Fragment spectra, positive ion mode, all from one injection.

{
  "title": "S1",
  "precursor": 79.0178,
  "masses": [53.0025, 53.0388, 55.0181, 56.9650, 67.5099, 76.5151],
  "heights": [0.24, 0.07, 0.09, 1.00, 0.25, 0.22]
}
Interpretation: The ion is C5H3O+. Another ion of the same compound would help confirm this. Much of the strong signal is not assigned to this ion. It comes off at 2.9 min.

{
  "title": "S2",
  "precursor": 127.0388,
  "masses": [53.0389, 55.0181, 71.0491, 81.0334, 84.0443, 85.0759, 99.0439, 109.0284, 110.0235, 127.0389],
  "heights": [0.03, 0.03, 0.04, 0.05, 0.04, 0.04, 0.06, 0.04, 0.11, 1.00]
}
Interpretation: The ion is C6H7O3+. It comes off at 2.9 min.

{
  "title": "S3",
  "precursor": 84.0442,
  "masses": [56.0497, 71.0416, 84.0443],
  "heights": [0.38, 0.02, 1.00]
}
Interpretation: C4H6NO+; most likely C4H5NO as [M+H]+. No structure assigned. This scan alone may not settle the call. It comes off at 2.9 min.
Ranked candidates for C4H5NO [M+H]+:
- 7% 3-methylideneazetidin-2-one, C=C1CNC1=O
- 4% allyl isocyanate, C=CCN=C=O
- 4% 3-ethenylaziridin-2-one, C=CC1NC1=O
- 85% none of these
Peaks:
- m/z 56.0497 C3H6N+ (CO lost)
- m/z 84.0443 C4H6NO+ precursor

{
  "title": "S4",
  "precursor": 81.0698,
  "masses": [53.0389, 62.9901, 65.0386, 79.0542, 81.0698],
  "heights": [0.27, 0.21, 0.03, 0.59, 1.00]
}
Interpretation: The ion is C6H9+. It comes off at 2.9 min.

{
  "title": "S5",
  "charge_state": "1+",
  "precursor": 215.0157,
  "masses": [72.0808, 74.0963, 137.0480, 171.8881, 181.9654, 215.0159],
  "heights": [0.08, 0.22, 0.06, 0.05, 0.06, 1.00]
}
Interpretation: Ion formula probably C6H8NaO7+. Another ion of the same compound would help confirm this. It comes off at 2.9 min.

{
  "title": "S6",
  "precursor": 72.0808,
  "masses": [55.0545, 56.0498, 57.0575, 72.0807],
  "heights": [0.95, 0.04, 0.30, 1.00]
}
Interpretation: The ion is C4H10N+. It comes off at 2.9 min.
Peaks:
- m/z 55.0545 C4H7+ (NH3 lost)
- m/z 56.0498 C3H6N+ (CH4 lost)
- m/z 72.0807 C4H10N+ precursor

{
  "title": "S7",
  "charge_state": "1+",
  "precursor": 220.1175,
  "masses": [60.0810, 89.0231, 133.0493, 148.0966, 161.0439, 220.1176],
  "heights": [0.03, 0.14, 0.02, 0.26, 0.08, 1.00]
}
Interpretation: C9H18NO5+; most likely C9H18NO5 as [M]+. No structure assigned. It comes off at 2.9 min.
Ranked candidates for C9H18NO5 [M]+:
- 18% CC(OC(=O)OCC[N+](C)(C)C)C(=O)O (in silico)
- 82% none of these
Peaks:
- m/z 60.0810 C3H10N+
- m/z 89.0231 C3H5O3+
- m/z 133.0493 C5H9O4+ (C4H9NO lost)
- m/z 148.0966 C6H14NO3+ (C3H4O2 lost)
- m/z 161.0439 C6H9O5+ (C3H9N lost)
- m/z 220.1176 C9H18NO5+ precursor

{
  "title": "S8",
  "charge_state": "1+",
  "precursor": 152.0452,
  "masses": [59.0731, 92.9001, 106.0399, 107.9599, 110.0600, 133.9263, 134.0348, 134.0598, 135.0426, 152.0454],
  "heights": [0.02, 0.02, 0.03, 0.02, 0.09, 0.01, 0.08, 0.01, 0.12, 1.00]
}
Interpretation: C6H6N3O2+; most likely C6H5N3O2 as [M+H]+. No structure assigned. It comes off at 2.9 min.
Peaks:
- m/z 106.0399 C5H4N3+ (CH2O2 lost)
- m/z 134.0348 C6H4N3O+ (H2O lost)
- m/z 135.0426 C6H5N3O+•
- m/z 152.0454 C6H6N3O2+ precursor

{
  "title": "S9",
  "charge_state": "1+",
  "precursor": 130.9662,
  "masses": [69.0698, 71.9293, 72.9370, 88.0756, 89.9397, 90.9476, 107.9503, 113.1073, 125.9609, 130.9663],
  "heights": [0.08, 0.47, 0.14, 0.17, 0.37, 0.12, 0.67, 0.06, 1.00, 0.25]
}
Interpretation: Reads as inorganic or metal-containing ion. It comes off at 2.9 min.

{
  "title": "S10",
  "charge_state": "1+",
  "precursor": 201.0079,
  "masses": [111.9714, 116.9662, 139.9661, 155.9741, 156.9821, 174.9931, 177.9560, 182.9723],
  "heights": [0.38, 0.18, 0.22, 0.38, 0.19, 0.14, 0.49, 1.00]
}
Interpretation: Reads as inorganic or metal-containing ion. It comes off at 2.9 min.

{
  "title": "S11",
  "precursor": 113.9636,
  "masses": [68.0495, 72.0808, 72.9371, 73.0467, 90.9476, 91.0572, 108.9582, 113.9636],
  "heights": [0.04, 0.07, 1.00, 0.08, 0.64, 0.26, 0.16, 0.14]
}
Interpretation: Likely iron adduct ion: FeC2H4NO+. It comes off at 3.0 min.

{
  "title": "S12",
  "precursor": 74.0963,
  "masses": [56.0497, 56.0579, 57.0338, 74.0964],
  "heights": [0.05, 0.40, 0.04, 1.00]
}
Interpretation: The ion is C4H12N+. It comes off at 3.0 min.

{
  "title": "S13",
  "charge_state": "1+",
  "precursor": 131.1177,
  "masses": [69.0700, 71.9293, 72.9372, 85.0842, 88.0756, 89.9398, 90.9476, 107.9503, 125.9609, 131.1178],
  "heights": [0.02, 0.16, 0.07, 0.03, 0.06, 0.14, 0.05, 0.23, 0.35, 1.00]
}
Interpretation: The ion is C6H15N2O+. It comes off at 3.0 min.

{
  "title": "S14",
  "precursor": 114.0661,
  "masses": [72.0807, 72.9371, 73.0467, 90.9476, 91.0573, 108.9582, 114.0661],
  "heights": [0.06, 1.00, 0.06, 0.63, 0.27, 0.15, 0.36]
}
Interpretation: The ion is C4H8N3O+. This scan alone may not settle the call. Much of the strong signal is not assigned to this ion. It comes off at 3.0 min.

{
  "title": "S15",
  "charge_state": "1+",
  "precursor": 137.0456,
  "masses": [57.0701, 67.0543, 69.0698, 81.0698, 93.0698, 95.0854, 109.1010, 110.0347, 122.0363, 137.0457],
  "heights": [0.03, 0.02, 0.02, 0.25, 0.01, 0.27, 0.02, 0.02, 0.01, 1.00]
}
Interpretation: C5H5N4O+; most likely C5H4N4O as [M+H]+. No structure assigned. It comes off at 3.0 min.

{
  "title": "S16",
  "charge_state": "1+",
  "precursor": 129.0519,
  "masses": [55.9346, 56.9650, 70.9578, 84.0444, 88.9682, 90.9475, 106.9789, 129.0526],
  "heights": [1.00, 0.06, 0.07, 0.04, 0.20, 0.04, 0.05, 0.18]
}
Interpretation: Ion formula probably C4H10NaO3+. Another ion of the same compound would help confirm this. It comes off at 3.0 min.

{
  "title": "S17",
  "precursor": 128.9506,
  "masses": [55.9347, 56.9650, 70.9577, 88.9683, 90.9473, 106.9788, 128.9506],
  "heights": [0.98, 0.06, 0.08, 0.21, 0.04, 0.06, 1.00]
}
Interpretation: Reads as inorganic or metal-containing ion. It comes off at 3.0 min.

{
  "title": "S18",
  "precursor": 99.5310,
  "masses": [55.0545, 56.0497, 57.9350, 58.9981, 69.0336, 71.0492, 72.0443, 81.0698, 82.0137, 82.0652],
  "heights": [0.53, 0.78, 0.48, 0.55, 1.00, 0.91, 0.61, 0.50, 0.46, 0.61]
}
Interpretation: Unassigned. It comes off at 3.0 min.

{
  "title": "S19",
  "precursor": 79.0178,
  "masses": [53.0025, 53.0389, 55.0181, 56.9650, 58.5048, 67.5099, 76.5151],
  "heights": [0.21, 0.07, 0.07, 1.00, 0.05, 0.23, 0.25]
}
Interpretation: The ion is C5H3O+. Another ion of the same compound would help confirm this. Much of the strong signal is not assigned to this ion. It comes off at 3.0 min.

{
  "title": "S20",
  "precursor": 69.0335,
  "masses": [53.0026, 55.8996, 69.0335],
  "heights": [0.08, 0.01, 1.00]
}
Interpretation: Ion formula probably C4H5O+. This scan alone may not settle the call. It comes off at 3.0 min.
Ranked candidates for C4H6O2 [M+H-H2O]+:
- 9% Crotonic acid, CC=CC(=O)O
- 5% Methacrylic acid, C=C(C)C(=O)O
- 86% none of these
Peaks:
- m/z 53.0026 C3HO+ (CH4 lost)
- m/z 69.0335 C4H5O+ precursor

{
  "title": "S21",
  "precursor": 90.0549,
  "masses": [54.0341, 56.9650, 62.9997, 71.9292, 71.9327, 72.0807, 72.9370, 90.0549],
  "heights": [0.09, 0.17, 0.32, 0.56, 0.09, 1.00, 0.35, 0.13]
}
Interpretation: Ion formula probably C3H8NO2+. Much of the strong signal is not assigned to this ion. It comes off at 3.0 min.

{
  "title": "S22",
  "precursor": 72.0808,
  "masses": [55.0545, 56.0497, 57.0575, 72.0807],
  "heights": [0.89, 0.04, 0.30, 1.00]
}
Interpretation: C4H10N+; most likely C4H9N as [M+H]+. No structure assigned. It comes off at 3.0 min.
Ranked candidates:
- 38% Pyrrolidine, C1CCNC1 as [M+H]+
- 5% 1-amino-2-methylpropan-2-ol, CC(C)(O)CN as [M+H-H2O]+
- 57% none of these
Peaks:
- m/z 55.0545 C4H7+ (NH3 lost)
- m/z 56.0497 C3H6N+ (CH4 lost)
- m/z 72.0807 C4H10N+ precursor

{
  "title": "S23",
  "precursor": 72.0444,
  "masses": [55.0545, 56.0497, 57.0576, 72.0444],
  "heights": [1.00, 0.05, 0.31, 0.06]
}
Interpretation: Ion formula probably C3H6NO+. Possibly formed in the source. Much of the strong signal is not assigned to this ion. It comes off at 3.0 min.

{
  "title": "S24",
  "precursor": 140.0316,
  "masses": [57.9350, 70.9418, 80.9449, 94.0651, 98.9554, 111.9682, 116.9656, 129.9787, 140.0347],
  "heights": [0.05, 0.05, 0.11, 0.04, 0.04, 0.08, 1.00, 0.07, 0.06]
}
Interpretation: Ion formula probably C4H7NNaO3+. Another ion of the same compound would help confirm this. Much of the strong signal is not assigned to this ion. It comes off at 3.0 min.

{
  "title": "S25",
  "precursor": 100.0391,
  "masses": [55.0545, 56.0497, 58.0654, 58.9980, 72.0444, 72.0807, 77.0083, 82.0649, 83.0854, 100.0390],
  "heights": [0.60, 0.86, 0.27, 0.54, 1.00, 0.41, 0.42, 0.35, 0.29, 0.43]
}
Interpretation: The ion is C4H6NO2+. It comes off at 3.1 min.

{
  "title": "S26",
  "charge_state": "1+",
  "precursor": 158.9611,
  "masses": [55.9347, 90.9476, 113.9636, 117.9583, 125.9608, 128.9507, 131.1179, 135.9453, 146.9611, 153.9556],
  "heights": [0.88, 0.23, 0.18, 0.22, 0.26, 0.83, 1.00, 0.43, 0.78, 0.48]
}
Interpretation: Reads as inorganic or metal-containing ion. It comes off at 3.1 min.

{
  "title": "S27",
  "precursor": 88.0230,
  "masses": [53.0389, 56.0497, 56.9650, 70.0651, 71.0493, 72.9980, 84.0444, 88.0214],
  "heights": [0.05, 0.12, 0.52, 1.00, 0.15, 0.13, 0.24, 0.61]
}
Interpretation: By mass alone: 56.0497 C3H6N+. It comes off at 3.1 min.

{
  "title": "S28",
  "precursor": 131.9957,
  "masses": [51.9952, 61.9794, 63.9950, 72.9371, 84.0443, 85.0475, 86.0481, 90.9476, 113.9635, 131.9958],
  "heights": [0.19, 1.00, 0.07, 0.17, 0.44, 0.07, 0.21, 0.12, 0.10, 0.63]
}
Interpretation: Ion formula probably C3H3ClN3O+. Possibly formed in the source. It comes off at 3.1 min.

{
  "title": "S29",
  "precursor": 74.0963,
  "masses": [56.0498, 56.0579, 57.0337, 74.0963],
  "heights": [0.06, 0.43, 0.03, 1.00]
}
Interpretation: The ion is C4H12N+. It comes off at 3.1 min.

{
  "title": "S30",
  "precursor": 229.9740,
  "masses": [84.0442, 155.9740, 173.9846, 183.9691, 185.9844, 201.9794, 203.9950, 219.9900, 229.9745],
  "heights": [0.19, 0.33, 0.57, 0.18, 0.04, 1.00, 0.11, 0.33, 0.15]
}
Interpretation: Reads as inorganic or metal-containing ion. It comes off at 3.1 min.

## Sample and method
Sample origin: Homo sapiens
Method: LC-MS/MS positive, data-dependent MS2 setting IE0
Material: cord serum
Data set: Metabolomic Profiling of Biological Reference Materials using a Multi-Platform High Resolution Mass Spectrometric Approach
Keywords: Metabolomics, Biofluid
MassIVE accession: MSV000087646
